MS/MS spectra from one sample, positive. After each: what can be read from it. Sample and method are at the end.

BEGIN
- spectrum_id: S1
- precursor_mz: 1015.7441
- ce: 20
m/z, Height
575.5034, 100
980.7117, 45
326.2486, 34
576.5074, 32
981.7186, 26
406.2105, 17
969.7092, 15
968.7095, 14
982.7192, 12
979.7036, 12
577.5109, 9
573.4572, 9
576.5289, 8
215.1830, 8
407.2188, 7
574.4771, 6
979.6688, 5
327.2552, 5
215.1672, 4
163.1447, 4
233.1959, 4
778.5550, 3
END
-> Neutral losses: H2O + NH3 to 980.7117, C2H6O to 969.7092. Observed at 5.2 min.

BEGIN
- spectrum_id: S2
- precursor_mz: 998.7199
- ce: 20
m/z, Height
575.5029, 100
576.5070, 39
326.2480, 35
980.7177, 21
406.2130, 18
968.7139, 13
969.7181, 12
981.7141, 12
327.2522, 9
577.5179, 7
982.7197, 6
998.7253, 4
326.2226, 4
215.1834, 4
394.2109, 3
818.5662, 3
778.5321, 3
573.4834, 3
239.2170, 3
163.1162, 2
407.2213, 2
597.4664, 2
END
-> Neutral losses: H2O to 980.7177, CH2O to 968.7139. Observed at 5.3 min.

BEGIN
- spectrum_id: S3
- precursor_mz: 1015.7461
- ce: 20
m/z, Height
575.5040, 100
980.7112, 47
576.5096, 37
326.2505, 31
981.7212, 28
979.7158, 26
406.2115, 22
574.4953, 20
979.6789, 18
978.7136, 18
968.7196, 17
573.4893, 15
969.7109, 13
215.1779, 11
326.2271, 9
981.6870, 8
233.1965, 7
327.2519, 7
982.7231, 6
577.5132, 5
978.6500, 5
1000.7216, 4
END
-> Neutral losses: H2O + NH3 to 980.7112, C2H6O to 969.7109. Observed at 5.3 min.

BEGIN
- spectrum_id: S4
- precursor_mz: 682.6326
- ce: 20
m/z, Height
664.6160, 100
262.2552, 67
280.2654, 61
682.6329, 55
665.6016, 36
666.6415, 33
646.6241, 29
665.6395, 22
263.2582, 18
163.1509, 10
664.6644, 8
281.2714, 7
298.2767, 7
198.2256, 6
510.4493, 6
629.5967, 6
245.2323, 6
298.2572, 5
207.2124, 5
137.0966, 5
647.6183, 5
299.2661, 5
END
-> Ion formula probably C42H84NO5+. Observed at 5.3 min.

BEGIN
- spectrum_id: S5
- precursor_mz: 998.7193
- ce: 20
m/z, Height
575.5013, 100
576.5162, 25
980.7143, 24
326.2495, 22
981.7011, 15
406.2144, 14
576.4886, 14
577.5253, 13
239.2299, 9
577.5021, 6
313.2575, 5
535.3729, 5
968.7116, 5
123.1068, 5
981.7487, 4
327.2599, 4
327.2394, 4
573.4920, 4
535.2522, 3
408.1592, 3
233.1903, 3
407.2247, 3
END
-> Neutral losses: NH3 to 981.7011, H2O to 980.7143. Observed at 5.3 min.

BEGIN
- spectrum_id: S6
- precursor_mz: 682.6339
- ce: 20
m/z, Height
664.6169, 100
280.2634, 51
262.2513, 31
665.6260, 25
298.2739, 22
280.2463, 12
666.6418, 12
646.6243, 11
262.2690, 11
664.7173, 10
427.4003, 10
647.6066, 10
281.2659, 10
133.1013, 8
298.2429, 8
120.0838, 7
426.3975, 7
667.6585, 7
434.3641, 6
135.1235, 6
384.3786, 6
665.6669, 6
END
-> C42H84NO5+; most likely C42H83NO5 as [M+H]+. No structure assigned. Observed at 5.3 min.

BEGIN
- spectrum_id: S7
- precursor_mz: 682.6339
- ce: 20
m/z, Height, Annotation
664.6189, 100, C42H82NO4+ (loss of H2O)
280.2595, 31, 
682.6248, 27, 
665.6400, 24, 
646.6189, 24, C42H80NO3+ (loss of 2 H2O)
262.2516, 22, C18H32N+
664.6586, 19, 
665.6032, 17, C42H81O5+ (loss of NH3)
221.0859, 16, 
263.2414, 16, 
281.2632, 13, 
246.2263, 11, 
133.1093, 10, 
105.0625, 10, 
342.0178, 9, 
465.2598, 9, 
253.2697, 9, 
121.1035, 8, 
189.9769, 8, 
268.2678, 7, 
135.1050, 7, 
309.3582, 6, 
END
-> A weak lead: Cer 42:1;O4, C42H83NO5, [M+H]+. Estimated probability 0.58. Observed at 5.3 min.

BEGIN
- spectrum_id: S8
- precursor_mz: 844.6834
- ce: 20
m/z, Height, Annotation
664.6234, 100, C42H82NO4+
280.2743, 89, 
682.6180, 42, C45H80NO3+
682.6424, 30, 
683.6212, 24, C42H83O6+
670.6832, 23, C46H88NO+
665.6322, 22, 
280.2551, 19, 
684.6408, 18, 
647.6174, 15, C46H79O+
298.2756, 13, C18H36NO2+
262.2518, 11, C18H32N+
662.6082, 9, C42H80NO4+
661.5862, 8, 
646.6075, 8, C42H80NO3+
666.6661, 7, 
628.5765, 7, 
659.6141, 7, C40H83O6+
781.2883, 6, 
122.1065, 5, 
436.3966, 5, C31H50N+
233.2290, 5, 
END
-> Probably HexCer 42:1;O4, C48H93NO10, as [M+H]+. Estimated probability 0.71. Observed at 5.4 min.

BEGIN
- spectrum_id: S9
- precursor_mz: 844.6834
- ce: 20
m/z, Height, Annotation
664.6250, 100, C42H82NO4+
682.6264, 62, 
665.6172, 49, C46H81O2+
666.6463, 26, 
664.5892, 19, C41H78NO5+
660.6123, 18, C39H82NO6+
683.6431, 14, 
684.1183, 14, 
300.2867, 12, 
401.3432, 11, C27H45O2+
648.6317, 9, C42H82NO3+
684.6364, 8, 
280.2693, 7, 
263.2632, 7, 
300.3036, 7, 
119.0812, 6, 
422.7986, 6, 
250.2487, 6, 
262.2444, 6, 
687.5991, 6, 
283.2835, 5, 
282.2874, 5, 
END
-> C48H94NO10+; most likely C48H93NO10 as [M+H]+. No structure assigned. Class: Sphingolipids. Estimated probability 0.84. Observed at 5.4 min.

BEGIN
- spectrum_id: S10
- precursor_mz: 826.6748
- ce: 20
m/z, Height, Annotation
262.2536, 100, C18H32N+
808.6665, 36, C48H90NO8+ (loss of H2O)
628.6012, 34, C42H78NO2+
646.6109, 27, C42H80NO3+
809.6712, 22, 
629.6126, 18, C39H81O5+
263.2561, 16, 
647.6180, 14, C46H79O+
280.2647, 8, C18H34NO+
630.6252, 7, 
250.2527, 7, C17H32N+
630.6011, 6, 
810.6750, 6, 
648.6185, 5, 
384.3795, 5, 
245.2288, 5, C18H29+
233.2218, 5, 
616.6072, 3, 
184.0707, 3, 
366.3755, 3, 
631.6166, 2, 
121.1021, 2, 
END
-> A weak lead: HexCer 42:2;O3, C48H91NO9, [M+H]+. Estimated probability 0.67. Observed at 5.4 min.

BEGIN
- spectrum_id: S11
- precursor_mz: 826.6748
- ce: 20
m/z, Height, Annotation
262.2536, 100, C18H32N+
628.6052, 45, C42H78NO2+
808.6653, 43, C48H90NO8+ (loss of H2O)
646.6130, 40, C42H80NO3+
809.6647, 24, 
263.2588, 20, 
647.6119, 19, C46H79O+
629.6088, 18, 
630.6153, 16, C42H80NO2+
280.2632, 8, C18H34NO+
810.6734, 8, 
250.2545, 6, C17H32N+
233.2255, 4, C17H29+
648.6239, 4, C42H82NO3+
384.3849, 4, 
616.6163, 4, 
119.0839, 4, 
245.2290, 3, 
280.2511, 2, 
631.6202, 2, 
233.2345, 2, 
617.6081, 2, 
END
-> A weak lead: HexCer 42:2;O3, C48H91NO9, [M+H]+. Estimated probability 0.67. Observed at 5.4 min.

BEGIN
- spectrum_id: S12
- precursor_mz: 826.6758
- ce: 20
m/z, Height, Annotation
262.2531, 100, C18H32N+
808.6689, 40, C48H90NO8+ (loss of H2O)
628.6027, 39, C42H78NO2+
646.6138, 38, C42H80NO3+
809.6718, 28, 
263.2562, 19, 
629.6072, 17, 
647.6225, 17, 
630.6161, 10, C42H80NO2+
250.2528, 9, C17H32N+
280.2659, 8, C18H34NO+
384.3830, 5, C24H50NO2+
810.6722, 5, 
616.6136, 5, 
233.2246, 3, 
245.2318, 3, 
648.6318, 3, 
631.6367, 3, 
631.6069, 2, 
648.6071, 2, 
234.2222, 2, 
514.2615, 2, 
END
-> A weak lead: HexCer 42:2;O3, C48H91NO9, [M+H]+. Estimated probability 0.67. Observed at 5.5 min.

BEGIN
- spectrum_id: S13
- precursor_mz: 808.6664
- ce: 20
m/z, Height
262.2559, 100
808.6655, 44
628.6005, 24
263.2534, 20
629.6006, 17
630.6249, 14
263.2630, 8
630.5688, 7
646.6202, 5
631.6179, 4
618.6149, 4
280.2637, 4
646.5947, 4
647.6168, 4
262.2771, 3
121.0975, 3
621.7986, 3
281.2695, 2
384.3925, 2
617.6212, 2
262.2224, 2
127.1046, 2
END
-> Composition C48H90NO8+; not identified further. Much of the strong signal is not assigned to this ion. Observed at 5.5 min.

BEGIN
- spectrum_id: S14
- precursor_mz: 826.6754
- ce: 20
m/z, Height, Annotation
262.2528, 100, C18H32N+
808.6652, 37, C48H90NO8+ (loss of H2O)
628.6024, 35, C42H78NO2+
646.6126, 31, C42H80NO3+
629.6100, 23, C39H81O5+
809.6754, 23, 
647.6128, 22, C46H79O+
263.2567, 21, 
810.6758, 10, 
630.6163, 9, 
616.6013, 8, C41H78NO2+
631.6314, 7, 
384.3846, 6, C24H50NO2+
617.5963, 5, C45H77+
280.2578, 5, 
250.2523, 4, C17H32N+
245.2361, 4, 
280.2728, 3, 
648.6262, 3, 
384.3715, 3, 
264.2653, 3, 
107.0876, 2, 
END
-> A weak lead: HexCer 42:2;O3, C48H91NO9, [M+H]+. Estimated probability 0.67. Observed at 5.5 min.

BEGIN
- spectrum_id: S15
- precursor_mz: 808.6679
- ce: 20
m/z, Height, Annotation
262.2505, 100, C18H32N+
808.6606, 63, C48H90NO8+ precursor
262.2612, 54, 
628.6024, 50, C42H78NO2+
629.5999, 24, C46H77+
263.2562, 24, 
646.5989, 18, C38H80NO6+
630.6215, 16, C42H80NO2+
245.2328, 10, 
631.6005, 9, C42H79O3+
617.5719, 9, C37H77O6+
122.1041, 9, 
631.6271, 8, 
616.6287, 8, 
384.3575, 8, 
203.1797, 8, C15H23+
123.1179, 7, C9H15+
630.5837, 5, C41H76NO3+
193.1914, 5, 
245.2216, 5, 
384.3817, 5, C24H50NO2+
280.2624, 5, C18H34NO+
END
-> C48H90NO8+; most likely C48H89NO8 as [M+H]+. No structure assigned. Class: Sphingolipids. Estimated probability 0.75. Observed at 5.5 min.

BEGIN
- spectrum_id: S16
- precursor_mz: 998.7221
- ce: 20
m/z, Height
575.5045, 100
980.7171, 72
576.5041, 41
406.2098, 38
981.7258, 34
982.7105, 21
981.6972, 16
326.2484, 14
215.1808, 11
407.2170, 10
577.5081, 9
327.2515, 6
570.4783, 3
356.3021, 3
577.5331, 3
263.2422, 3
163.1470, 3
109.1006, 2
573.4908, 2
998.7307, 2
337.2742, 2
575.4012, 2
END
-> Neutral losses: NH3 to 981.6972, H2O to 980.7171. Observed at 5.5 min.

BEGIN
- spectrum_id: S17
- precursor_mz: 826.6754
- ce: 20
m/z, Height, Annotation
262.2534, 100, C18H32N+
628.6017, 48, C42H78NO2+
808.6635, 41, C48H90NO8+ (loss of H2O)
809.6717, 28, 
646.6058, 24, 
263.2572, 23, 
629.6035, 23, 
646.6277, 20, C46H80N+
630.6122, 16, 
647.6047, 16, 
250.2550, 10, C17H32N+
280.2673, 7, 
616.6144, 6, 
245.2267, 6, C18H29+
810.6526, 5, C47H88NO9+ (loss of CH4)
648.6159, 5, 
647.6286, 5, 
205.1901, 4, 
617.6158, 3, 
135.1181, 3, 
384.3739, 3, 
366.3717, 3, 
END
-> A weak lead: HexCer 42:2;O3, C48H91NO9, [M+H]+. Estimated probability 0.65. Observed at 5.5 min.

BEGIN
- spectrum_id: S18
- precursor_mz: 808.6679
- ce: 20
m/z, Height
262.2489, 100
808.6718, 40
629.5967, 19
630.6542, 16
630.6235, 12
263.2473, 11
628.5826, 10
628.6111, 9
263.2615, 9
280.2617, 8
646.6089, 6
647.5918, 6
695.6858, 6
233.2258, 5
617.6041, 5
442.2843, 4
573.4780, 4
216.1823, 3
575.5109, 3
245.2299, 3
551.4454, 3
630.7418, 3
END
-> Ion formula probably C48H90NO8+. Much of the strong signal is not assigned to this ion. Observed at 5.5 min.

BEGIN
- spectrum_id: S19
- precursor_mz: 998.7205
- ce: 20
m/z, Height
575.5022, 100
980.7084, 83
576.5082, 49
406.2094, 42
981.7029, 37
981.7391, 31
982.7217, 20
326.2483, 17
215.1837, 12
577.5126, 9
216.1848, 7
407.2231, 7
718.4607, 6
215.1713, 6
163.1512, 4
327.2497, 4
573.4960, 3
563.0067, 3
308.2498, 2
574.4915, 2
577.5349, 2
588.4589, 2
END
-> Neutral losses: NH3 to 981.7029, H2O to 980.7084. Observed at 5.5 min.

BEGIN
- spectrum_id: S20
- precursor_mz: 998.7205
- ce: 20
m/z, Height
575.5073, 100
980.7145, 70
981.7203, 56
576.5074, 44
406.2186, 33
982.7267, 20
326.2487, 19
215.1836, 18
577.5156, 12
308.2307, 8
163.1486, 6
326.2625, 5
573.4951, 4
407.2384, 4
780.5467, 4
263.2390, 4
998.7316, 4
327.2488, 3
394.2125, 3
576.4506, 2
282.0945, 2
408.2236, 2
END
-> Neutral losses: H2O to 980.7145. By mass alone: 163.1486 C12H19+. Observed at 5.5 min.

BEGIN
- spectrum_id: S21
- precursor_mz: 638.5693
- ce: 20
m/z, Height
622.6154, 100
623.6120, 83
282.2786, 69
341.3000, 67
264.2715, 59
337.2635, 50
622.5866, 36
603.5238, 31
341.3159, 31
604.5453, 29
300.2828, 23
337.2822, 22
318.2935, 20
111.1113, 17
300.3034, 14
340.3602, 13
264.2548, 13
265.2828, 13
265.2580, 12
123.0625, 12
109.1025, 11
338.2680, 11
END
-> Ion formula probably C39H76NO5+. Much of the strong signal is not assigned to this ion. Observed at 5.6 min.

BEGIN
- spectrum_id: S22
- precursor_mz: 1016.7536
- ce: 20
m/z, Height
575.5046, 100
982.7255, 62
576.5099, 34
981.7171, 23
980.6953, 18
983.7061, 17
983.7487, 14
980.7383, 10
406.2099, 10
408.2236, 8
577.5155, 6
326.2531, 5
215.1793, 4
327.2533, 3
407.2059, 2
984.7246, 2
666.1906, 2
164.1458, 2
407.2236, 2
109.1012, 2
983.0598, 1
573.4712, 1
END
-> Neutral losses: H2O + NH3 to 981.7171, 2 H2O to 980.7383. Observed at 5.6 min.

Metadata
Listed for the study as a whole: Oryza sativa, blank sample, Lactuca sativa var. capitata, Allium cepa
Mass spectrometer: Waters Xevo G2 Q-Tof
Sample: organism: Zingiber officinale; tissue: rhizome
Title: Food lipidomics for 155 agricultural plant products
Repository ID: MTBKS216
